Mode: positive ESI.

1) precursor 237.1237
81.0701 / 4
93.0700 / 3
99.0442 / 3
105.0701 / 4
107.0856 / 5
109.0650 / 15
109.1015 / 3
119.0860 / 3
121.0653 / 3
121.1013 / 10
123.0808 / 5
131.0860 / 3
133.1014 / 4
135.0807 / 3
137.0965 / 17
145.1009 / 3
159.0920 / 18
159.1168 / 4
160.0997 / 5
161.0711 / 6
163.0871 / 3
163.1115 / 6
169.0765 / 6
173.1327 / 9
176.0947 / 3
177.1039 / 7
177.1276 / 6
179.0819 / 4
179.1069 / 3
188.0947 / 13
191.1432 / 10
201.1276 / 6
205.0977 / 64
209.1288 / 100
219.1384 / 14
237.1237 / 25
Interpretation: C12H17N2O3+; most likely C12H16N2O3 as [M+H]+. No structure assigned. Estimated probability 0.87. Elutes at 8.0 min.
Peak formulas, by exact mass: 107.0856 C8H11+ (C4H6N2O3 lost); 109.0650 C7H9O+ (C5H8N2O2 lost); 121.1013 C9H13+ (C3H4N2O3 lost); 123.0808 C8H11O+ (C4H6N2O2 lost); 133.1014 C10H13+ (C2H4N2O3 lost); 137.0965 C9H13O+ (C3H4N2O2 lost); 159.0920 C10H11N2+ (C2H6O3 lost); 161.0711 C9H9N2O+ (C3H8O2 lost); 163.1115 C11H15O+ (CH2N2O2 lost); 169.0765 C11H9N2+ (CH8O3 lost); 179.0819 C9H11N2O2+ (C3H6O lost); 188.0947 C11H12N2O+•; 205.0977 C11H13N2O2+ (CH4O lost); 209.1288 C11H17N2O2+ (CO lost); 237.1237 C12H17N2O3+ precursor
Ranked candidates for C12H16N2O3 [M+H]+: 0.07 COCCN(C)c1ccc2c(c1)NC(=O)C2O; 0.03 8-methoxy-4-(2-methoxyethyl)-1,3-dihydroquinoxalin-2-one, COCCN1CC(=O)Nc2c(OC)cccc21; 0.90 not listed

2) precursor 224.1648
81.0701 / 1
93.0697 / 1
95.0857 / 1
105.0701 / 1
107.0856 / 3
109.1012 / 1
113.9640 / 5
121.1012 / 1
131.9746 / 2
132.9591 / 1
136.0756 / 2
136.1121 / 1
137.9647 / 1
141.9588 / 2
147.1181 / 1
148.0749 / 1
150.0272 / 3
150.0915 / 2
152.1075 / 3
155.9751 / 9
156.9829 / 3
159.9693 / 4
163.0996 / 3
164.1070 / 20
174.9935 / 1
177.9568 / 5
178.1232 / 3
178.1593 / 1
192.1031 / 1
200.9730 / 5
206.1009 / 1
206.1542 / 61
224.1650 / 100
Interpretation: C13H22NO2+; most likely C13H21NO2 as [M+H]+. No structure assigned. Estimated probability 0.86. Elutes at 8.0 min.
Peak formulas, by exact mass: 107.0856 C8H11+ (C5H11NO2 lost); 152.1075 C9H14NO+ (C4H8O lost); 164.1070 C10H14NO+ (C3H8O lost); 178.1232 C11H16NO+ (C2H6O lost); 206.1542 C13H20NO+ (H2O lost); 224.1650 C13H22NO2+ precursor

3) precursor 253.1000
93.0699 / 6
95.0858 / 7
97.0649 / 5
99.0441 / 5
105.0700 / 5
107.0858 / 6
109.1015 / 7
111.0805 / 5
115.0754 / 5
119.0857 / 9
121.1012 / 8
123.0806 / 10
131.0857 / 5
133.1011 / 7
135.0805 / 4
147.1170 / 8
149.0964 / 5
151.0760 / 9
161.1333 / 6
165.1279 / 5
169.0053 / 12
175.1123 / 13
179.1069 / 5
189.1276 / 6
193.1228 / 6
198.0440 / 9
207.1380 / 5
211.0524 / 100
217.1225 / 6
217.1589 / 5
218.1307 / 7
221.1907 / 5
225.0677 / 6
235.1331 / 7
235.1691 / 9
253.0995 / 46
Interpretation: Reads as metal adduct ion. Estimated probability 0.56. Elutes at 8.0 min.

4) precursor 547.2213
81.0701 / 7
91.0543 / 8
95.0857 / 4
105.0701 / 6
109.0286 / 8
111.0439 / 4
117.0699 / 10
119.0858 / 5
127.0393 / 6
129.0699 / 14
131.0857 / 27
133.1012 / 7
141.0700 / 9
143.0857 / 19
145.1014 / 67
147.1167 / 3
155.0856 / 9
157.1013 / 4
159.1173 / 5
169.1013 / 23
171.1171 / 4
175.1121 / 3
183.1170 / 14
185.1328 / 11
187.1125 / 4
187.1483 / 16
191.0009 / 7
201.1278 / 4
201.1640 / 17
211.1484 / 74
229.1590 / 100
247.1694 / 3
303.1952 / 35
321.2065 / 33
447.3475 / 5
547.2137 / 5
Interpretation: A weak lead: SQMG 16:5, C25H38O11S, [M+H]+. Estimated probability 0.51. Elutes at 8.0 min.
Peak formulas, by exact mass: 81.0701 C6H9+; 91.0543 C7H7+; 105.0701 C8H9+; 109.0286 C6H5O2+; 111.0439 C6H7O2+; 117.0699 C9H9+; 119.0858 C9H11+; 127.0393 C6H7O3+; 129.0699 C10H9+; 131.0857 C10H11+; 133.1012 C10H13+; 141.0700 C11H9+; 143.0857 C11H11+; 145.1014 C11H13+; 155.0856 C12H11+; 157.1013 C12H13+; 159.1173 C12H15+; 169.1013 C13H13+; 171.1171 C13H15+; 183.1170 C14H15+; 185.1328 C14H17+; 187.1483 C14H19+; 191.0009 C6H7O5S+; 201.1278 C14H17O+; 201.1640 C15H21+; 211.1484 C16H19+; 229.1590 C16H21O+; 303.1952 C19H27O3+; 321.2065 C19H29O4+

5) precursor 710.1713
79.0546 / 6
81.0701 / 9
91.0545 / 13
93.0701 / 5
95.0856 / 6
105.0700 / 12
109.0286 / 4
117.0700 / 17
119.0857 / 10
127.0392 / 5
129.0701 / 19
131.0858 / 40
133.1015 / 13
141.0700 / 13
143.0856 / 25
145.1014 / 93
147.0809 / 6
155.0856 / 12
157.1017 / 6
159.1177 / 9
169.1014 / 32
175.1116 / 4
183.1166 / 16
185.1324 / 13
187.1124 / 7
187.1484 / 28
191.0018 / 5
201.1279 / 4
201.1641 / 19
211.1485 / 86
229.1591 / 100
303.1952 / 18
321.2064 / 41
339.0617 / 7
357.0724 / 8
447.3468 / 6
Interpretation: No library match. Tentative formulas, best first: C34H32NO16+, score 0.73. The first would be C34H28O16 as [M+NH4]+. Assuming C34H32NO16+: peaks explained: 229.1591 C16H21O+, 211.1485 C16H19+, 201.1641 C15H21+, 201.1279 C14H17O+, 187.1484 C14H19+, 187.1124 C13H15O+, 185.1324 C14H17+, 183.1166 C14H15+, 175.1116 C12H15O+, 169.1014 C13H13+, 159.1177 C12H15+, 157.1017 C12H13+, 155.0856 C12H11+, 147.0809 C10H11O+, 145.1014 C11H13+, 143.0856 C11H11+, 141.0700 C11H9+, 133.1015 C10H13+, 131.0858 C10H11+, 129.0701 C10H9+, 127.0392 C6H7O3+, 119.0857 C9H11+, 117.0700 C9H9+, 109.0286 C6H5O2+, 105.0700 C8H9+, 95.0856 C7H11+, 93.0701 C7H9+, 91.0545 C7H7+, 81.0701 C6H9+, 79.0546 C6H7+. Elutes at 8.1 min.

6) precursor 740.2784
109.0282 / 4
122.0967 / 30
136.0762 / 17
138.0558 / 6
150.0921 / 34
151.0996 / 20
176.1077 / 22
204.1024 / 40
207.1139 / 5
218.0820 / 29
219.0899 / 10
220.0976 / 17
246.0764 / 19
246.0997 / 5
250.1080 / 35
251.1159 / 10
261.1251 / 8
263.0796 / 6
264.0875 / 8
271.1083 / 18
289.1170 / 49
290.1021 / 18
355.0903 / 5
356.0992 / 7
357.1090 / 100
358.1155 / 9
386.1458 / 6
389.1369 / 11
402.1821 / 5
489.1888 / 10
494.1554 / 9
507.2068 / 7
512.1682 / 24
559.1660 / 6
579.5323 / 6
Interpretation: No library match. No confident formula. Low-mass fragments fit 136.0762 C8H10NO+, 122.0967 C8H12N+. Elutes at 8.1 min.

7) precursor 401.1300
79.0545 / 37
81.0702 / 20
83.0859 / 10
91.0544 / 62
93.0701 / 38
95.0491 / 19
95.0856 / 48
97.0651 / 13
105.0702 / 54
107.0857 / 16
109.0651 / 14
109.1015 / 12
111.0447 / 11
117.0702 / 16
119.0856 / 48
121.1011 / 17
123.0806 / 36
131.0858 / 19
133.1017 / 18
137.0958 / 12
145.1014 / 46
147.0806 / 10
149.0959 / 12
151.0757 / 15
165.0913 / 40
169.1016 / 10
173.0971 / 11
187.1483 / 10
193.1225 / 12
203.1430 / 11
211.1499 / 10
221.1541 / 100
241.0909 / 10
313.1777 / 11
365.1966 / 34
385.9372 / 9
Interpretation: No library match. Tentative formulas, best first: C15H21N4O9+, score 0.35; C26H22ClO2+, score 0.10. Low-mass fragments fit 169.1016 C13H13+, 165.0913 C10H13O2+, 151.0757 C9H11O2+, 149.0959 C10H13O+, 145.1014 C11H13+, 133.1017 C10H13+, 131.0858 C10H11+, 123.0806 C8H11O+, 121.1011 C9H13+, 119.0856 C9H11+, 117.0702 C9H9+, 111.0447 C6H7O2+, 109.1015 C8H13+, 109.0651 C7H9O+, 107.0857 C8H11+, 105.0702 C8H9+, 97.0651 C6H9O+, 95.0856 C7H11+, 95.0491 C6H7O+, 93.0701 C7H9+, 91.0544 C7H7+, 83.0859 C6H11+, 81.0702 C6H9+, 79.0545 C6H7+. Elutes at 8.1 min.

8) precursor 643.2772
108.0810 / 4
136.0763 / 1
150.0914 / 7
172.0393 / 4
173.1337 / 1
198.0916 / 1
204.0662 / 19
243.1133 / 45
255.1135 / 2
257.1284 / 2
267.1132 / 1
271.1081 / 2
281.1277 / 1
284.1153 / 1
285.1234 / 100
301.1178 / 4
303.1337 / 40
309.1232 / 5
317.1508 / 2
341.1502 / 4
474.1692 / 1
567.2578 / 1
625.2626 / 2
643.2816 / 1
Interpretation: Tentative composition C35H39N4O8+. Estimated probability 0.84. Elutes at 8.1 min.
Peak formulas, by exact mass: 108.0810 C7H10N+; 150.0914 C9H12NO+; 172.0393 C10H6NO2+; 204.0662 C11H10NO3+; 243.1133 C14H15N2O2+; 285.1234 C16H17N2O3+; 303.1337 C16H19N2O4+; 309.1232 C18H17N2O3+; 643.2816 C35H39N4O8+ precursor

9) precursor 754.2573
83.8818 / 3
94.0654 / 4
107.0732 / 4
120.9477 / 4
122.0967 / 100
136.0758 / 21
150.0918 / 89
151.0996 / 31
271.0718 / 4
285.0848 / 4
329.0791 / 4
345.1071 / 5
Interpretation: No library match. No confident formula. Low-mass fragments fit 150.0918 C9H12NO+, 136.0758 C8H10NO+, 122.0967 C8H12N+. Elutes at 8.1 min.

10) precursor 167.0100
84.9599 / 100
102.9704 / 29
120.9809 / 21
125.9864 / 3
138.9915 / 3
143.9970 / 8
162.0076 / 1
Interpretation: Reads as calcium adduct ion (CaC3H8N2O2Na+). Estimated probability 0.86. Elutes at 8.1 min.

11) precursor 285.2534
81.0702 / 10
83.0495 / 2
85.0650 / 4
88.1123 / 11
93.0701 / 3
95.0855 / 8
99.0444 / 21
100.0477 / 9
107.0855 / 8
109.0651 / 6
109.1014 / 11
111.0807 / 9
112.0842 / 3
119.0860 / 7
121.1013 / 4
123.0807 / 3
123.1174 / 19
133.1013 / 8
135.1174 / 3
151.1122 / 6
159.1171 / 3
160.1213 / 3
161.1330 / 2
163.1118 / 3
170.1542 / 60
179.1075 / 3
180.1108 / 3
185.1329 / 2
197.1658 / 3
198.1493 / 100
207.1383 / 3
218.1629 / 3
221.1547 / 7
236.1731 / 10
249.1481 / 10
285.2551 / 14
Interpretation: C16H33N2O2+; most likely C16H32N2O2 as [M+H]+. No structure assigned. This scan alone may not settle the call. Estimated probability 0.87. Elutes at 8.1 min.
Peak formulas, by exact mass: 81.0702 C6H9+; 85.0650 C5H9O+; 88.1123 C5H14N+ (C11H19NO2 lost); 95.0855 C7H11+ (C9H22N2O2 lost); 99.0444 C5H7O2+ (C11H26N2 lost); 107.0855 C8H11+ (C8H22N2O2 lost); 109.0651 C7H9O+ (C9H24N2O lost); 109.1014 C8H13+ (C8H20N2O2 lost); 111.0807 C7H11O+ (C9H22N2O lost); 119.0860 C9H11+ (C7H22N2O2 lost); 123.1174 C9H15+ (C7H18N2O2 lost); 133.1013 C10H13+ (C6H20N2O2 lost); 151.1122 C10H15O+ (C6H18N2O lost); 170.1542 C10H20NO+ (C6H13NO lost); 198.1493 C11H20NO2+ (C5H13N lost); 285.2551 C16H33N2O2+ precursor
Ranked candidates for C16H32N2O2 [M+H]+: 0.47 N,N'-dipentylhexanediamide, CCCCCNC(=O)CCCCC(=O)NCCCCC; 0.05 N,N'-bis(3-methylbutyl)hexanediamide, CC(C)CCNC(=O)CCCCC(=O)NCCC(C)C; 0.48 not listed

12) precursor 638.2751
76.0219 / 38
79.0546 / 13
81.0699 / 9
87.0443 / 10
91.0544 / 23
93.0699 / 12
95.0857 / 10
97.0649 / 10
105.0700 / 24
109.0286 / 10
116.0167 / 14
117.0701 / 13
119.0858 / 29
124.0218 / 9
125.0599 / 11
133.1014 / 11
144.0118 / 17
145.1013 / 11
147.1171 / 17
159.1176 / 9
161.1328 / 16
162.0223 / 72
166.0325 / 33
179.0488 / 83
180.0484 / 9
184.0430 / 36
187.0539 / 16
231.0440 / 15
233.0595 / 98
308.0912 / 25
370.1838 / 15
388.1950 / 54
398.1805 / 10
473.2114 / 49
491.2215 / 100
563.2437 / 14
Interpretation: C30H44N3O10S+; most likely C30H43N3O10S as [M+H]+. No structure assigned. Estimated probability 0.87. Elutes at 8.2 min.
Peak formulas, by exact mass: 76.0219 C2H6NS+; 79.0546 C6H7+; 81.0699 C6H9+; 87.0443 C4H7O2+; 91.0544 C7H7+; 93.0699 C7H9+; 95.0857 C7H11+; 97.0649 C6H9O+; 105.0700 C8H9+; 109.0286 C6H5O2+; 116.0167 C4H6NOS+; 117.0701 C9H9+; 119.0858 C9H11+; 124.0218 C6H6NS+; 125.0599 C7H9O2+; 133.1014 C10H13+; 144.0118 C5H6NO2S+; 145.1013 C11H13+; 147.1171 C11H15+; 159.1176 C12H15+; 161.1328 C12H17+; 162.0223 C5H8NO3S+; 166.0325 C8H8NOS+; 180.0484 C9H10NOS+; 184.0430 C8H10NO2S+; 388.1950 C22H30NO3S+; 398.1805 C19H28NO8+; 473.2114 C25H33N2O5S+ (C5H11NO5 lost); 491.2215 C25H35N2O6S+ (C5H9NO4 lost); 563.2437 C28H39N2O8S+ (C2H5NO2 lost)

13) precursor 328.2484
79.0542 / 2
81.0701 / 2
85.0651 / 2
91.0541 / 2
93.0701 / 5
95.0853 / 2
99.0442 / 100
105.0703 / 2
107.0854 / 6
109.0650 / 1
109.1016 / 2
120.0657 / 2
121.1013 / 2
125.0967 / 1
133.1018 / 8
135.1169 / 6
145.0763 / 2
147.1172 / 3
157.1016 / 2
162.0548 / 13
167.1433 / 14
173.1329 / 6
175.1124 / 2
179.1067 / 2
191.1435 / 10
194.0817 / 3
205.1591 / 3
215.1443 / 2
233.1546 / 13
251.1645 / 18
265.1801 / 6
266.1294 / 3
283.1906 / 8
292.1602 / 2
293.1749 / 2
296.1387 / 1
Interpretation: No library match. Tentative formulas, best first: C18H34NO4+, score 0.83. Assuming C18H34NO4+: fragments: 283.1906 C16H27O4+, 265.1801 C16H25O3+, 251.1645 C15H23O3+, 233.1546 C15H21O2+, 173.1329 C13H17+, 167.1433 C11H19O+, 135.1169 C10H15+, 133.1018 C10H13+, 107.0854 C8H11+, 99.0442 C5H7O2+, 93.0701 C7H9+. Elutes at 8.2 min.

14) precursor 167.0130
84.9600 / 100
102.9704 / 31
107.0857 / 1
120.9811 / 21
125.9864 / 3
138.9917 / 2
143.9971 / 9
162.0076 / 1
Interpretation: Reads as inorganic or metal-containing ion. Estimated probability 0.80. Elutes at 8.2 min.

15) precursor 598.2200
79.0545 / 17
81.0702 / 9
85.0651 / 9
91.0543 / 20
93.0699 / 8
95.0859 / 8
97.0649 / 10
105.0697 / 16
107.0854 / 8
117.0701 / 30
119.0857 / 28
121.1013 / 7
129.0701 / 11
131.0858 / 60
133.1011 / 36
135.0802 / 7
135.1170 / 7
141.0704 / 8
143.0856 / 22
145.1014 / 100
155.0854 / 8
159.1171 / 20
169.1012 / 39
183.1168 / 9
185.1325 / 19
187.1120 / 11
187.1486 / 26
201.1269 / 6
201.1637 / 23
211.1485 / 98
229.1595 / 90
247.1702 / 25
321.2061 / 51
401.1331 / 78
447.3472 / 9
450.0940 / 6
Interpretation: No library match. Tentative formulas, best first: C20H40NO19+, score 0.43; C31H37NO9P+, score 0.15. Low-mass fragments fit 169.1012 C13H13+, 159.1171 C12H15+, 155.0854 C12H11+, 145.1014 C11H13+, 143.0856 C11H11+, 141.0704 C11H9+, 135.1170 C10H15+, 135.0802 C9H11O+, 133.1011 C10H13+, 131.0858 C10H11+, 129.0701 C10H9+, 121.1013 C9H13+, 119.0857 C9H11+, 117.0701 C9H9+, 107.0854 C8H11+, 105.0697 C8H9+, 97.0649 C6H9O+, 95.0859 C7H11+, 93.0699 C7H9+, 91.0543 C7H7+, 85.0651 C5H9O+, 81.0702 C6H9+, 79.0545 C6H7+. Elutes at 8.2 min.

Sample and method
Species: Pseudo-nitzschia galaxiae
Acquired on: Q-Exactive
Sample metadata: material: culture dissolved organic matter; extract: filtered (DOM)
Study: Pseudonitzschia Metabolomes
Keywords: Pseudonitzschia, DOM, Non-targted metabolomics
